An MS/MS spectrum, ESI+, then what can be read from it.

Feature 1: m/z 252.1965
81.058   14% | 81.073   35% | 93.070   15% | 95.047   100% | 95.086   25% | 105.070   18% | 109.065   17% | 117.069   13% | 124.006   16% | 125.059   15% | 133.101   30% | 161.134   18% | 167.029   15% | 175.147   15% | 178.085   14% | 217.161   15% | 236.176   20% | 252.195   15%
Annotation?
Best ion formula, uncertain: C15H26NO2+. Much of the strong signal is not assigned to this ion. RT 3.1 min.

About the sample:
Acquired on: maXis
Study design: Mice were infected with Leishmania major in the footpad, and infected and uninfected footpad tissue was collected to profile host metabolite changes in cutaneous leishmaniasis. Tissue was extracted with aqueous and organic solvents and analysed by untargeted LC-MS/MS.
Method: aqueous extract
Run type: blank
Study: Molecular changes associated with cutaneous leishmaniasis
Keywords: Leishmania major, cutaneous leishmaniasis, footpads, cell culture, parasite
